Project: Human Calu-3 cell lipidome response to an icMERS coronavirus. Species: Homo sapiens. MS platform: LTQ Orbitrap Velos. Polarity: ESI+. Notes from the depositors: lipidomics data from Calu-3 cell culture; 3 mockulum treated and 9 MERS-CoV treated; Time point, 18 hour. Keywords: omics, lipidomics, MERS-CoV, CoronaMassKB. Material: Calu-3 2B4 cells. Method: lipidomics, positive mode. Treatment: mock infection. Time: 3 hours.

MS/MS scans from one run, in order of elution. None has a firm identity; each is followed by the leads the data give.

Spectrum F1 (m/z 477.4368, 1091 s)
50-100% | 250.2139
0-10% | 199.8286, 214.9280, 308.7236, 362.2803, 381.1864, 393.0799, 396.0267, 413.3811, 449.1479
Tentative composition C28H58N2NaO2+. This ion alone may not settle the call.
Assigned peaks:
- 250.2139: C14H29NNaO+

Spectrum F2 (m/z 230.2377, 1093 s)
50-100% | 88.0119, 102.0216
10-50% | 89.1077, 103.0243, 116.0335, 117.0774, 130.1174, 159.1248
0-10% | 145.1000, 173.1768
Formula: undetermined. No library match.

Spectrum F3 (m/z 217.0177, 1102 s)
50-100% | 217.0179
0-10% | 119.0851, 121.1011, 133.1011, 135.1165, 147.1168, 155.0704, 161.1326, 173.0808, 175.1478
Formula: undetermined. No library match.

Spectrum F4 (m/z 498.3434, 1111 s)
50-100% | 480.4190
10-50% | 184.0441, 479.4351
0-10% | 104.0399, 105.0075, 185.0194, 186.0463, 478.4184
Tentative composition C24H51NO7P+. The selected precursor is its M+2 isotope peak.

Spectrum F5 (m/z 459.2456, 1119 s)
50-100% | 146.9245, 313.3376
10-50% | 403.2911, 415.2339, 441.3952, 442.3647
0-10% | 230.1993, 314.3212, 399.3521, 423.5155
Tentative composition C21H41NaO7P+. A better scan would help confirm this. Some main peaks are unassigned, so the spectrum may be mixed.

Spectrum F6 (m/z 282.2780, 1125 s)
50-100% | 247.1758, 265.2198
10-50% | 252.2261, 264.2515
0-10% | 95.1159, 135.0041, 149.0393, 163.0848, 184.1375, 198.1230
Tentative composition C18H36NO+. Some main peaks are unassigned, so the spectrum may be mixed.

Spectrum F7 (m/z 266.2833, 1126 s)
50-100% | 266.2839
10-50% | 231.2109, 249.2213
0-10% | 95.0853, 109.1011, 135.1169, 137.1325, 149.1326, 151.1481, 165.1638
Tentative composition C18H36N+. A better scan would help confirm this.

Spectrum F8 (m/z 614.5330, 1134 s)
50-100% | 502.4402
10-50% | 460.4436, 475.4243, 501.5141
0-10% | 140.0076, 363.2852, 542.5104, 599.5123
Reads as inorganic or metal-containing ion. A better scan would help confirm this.

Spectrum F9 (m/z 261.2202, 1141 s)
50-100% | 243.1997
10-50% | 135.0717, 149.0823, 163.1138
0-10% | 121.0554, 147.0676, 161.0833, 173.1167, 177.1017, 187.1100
Ion formula C18H29O+; adduct and structure open. A better scan would help confirm this. Some main peaks are unassigned, so the spectrum may be mixed.

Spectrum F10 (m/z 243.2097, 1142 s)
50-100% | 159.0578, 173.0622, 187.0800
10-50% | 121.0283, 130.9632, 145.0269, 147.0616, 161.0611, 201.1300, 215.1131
Ion formula C18H27+; adduct and structure open. A better scan would help confirm this. Some main peaks are unassigned, so the spectrum may be mixed.

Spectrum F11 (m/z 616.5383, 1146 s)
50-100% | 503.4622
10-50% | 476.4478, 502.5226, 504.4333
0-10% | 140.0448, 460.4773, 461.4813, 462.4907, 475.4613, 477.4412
Formula candidates: C38H70N3O3+, score 0.25. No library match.

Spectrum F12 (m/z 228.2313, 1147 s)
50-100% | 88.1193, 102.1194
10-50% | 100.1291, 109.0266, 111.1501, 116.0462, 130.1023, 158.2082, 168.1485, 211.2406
Tentative composition C14H30NO+. Some main peaks are unassigned, so the spectrum may be mixed.

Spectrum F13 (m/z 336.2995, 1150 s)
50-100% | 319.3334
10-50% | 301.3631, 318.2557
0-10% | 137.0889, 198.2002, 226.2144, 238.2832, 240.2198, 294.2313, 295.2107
Tentative composition C20H38N3O+. A better scan would help confirm this. Some main peaks are unassigned, so the spectrum may be mixed.

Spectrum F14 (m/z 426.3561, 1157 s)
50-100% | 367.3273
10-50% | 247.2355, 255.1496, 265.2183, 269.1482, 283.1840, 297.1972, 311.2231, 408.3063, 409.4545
Ion formula C25H48NO4+; adduct and structure open. A better scan would help confirm this. Some main peaks are unassigned, so the spectrum may be mixed.

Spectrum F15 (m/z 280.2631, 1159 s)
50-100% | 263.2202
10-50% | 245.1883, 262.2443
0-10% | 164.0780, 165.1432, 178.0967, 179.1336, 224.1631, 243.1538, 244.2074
Tentative composition C18H34NO+. A better scan would help confirm this. Some main peaks are unassigned, so the spectrum may be mixed.

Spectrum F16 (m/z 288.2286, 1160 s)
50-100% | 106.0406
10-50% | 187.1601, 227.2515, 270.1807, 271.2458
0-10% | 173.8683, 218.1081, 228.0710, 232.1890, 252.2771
Ion formula C17H31NNaO+; adduct and structure open. This ion alone may not settle the call. Some main peaks are unassigned, so the spectrum may be mixed.

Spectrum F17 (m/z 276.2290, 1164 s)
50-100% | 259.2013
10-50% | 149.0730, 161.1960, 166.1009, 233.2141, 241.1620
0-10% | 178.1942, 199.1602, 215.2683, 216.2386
Ion formula C16H31NNaO+; adduct and structure open. This ion alone may not settle the call.

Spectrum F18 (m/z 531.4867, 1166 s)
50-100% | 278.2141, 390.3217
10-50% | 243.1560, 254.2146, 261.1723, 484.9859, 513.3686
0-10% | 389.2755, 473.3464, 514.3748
Tentative composition C34H63N2O2+. A better scan would help confirm this.

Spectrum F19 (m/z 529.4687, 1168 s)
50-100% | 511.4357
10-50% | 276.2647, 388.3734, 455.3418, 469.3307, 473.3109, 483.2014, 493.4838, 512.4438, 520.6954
Tentative composition C32H62N2NaO2+. This ion alone may not settle the call.

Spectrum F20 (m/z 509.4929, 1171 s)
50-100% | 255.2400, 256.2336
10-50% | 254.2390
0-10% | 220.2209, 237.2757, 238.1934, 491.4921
Tentative composition C32H63N2O2+. The selected precursor is its M+2 isotope peak.

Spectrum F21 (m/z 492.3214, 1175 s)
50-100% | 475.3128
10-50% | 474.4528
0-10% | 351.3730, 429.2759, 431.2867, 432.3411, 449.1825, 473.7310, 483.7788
Tentative composition C28H47NO4P+. This ion alone may not settle the call. Some main peaks are unassigned, so the spectrum may be mixed.

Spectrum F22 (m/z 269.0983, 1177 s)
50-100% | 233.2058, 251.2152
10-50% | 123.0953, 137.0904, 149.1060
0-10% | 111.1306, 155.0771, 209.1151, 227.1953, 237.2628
Tentative composition C17H17OS+. A better scan would help confirm this. Some main peaks are unassigned, so the spectrum may be mixed.

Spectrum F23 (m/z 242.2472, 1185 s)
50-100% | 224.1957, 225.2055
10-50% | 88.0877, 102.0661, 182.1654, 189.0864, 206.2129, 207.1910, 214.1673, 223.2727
Tentative composition C15H32NO+. A better scan would help confirm this. Some main peaks are unassigned, so the spectrum may be mixed.

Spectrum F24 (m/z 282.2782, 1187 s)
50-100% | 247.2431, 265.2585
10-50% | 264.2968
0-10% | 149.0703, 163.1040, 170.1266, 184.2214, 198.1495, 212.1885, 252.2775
Tentative composition C18H36NO+. Some main peaks are unassigned, so the spectrum may be mixed.

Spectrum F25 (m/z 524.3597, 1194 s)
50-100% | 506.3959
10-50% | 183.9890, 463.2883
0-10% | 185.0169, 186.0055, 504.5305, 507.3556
Tentative composition C26H53NO7P+. The selected precursor is its M+2 isotope peak.

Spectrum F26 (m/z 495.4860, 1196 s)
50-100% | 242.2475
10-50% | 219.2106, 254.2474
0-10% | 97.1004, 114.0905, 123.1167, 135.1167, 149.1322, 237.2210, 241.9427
Tentative composition C31H63N2O2+.
Assigned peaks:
- 219.2106: C16H27+
- 237.2210: C16H29O+
- 242.2475: C15H32NO+
- 254.2474: C16H32NO+
Ranked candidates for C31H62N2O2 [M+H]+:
- N-[(pentadecanoylamino)methyl]pentadecanamide, CCCCCCCCCCCCCCC(=O)NCNC(=O)CCCCCCCCCCCCCC: 0.24
- other: 0.76

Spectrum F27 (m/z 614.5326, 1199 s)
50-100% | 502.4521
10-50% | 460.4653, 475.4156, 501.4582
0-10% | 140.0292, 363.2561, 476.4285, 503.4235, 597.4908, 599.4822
Reads as inorganic or metal-containing ion. A better scan would help confirm this.

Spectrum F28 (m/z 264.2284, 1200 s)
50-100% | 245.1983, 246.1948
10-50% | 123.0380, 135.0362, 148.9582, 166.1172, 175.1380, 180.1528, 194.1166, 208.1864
Tentative composition C15H31NNaO+. This ion alone may not settle the call. Some main peaks are unassigned, so the spectrum may be mixed.

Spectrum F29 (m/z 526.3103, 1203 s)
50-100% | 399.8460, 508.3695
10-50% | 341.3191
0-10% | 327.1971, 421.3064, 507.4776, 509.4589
Tentative composition C24H49NO9P+. A better scan would help confirm this. Some main peaks are unassigned, so the spectrum may be mixed.

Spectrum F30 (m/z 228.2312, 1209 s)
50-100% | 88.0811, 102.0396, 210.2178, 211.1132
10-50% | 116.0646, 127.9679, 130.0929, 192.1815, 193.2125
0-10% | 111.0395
Tentative composition C14H30NO+. Some main peaks are unassigned, so the spectrum may be mixed.
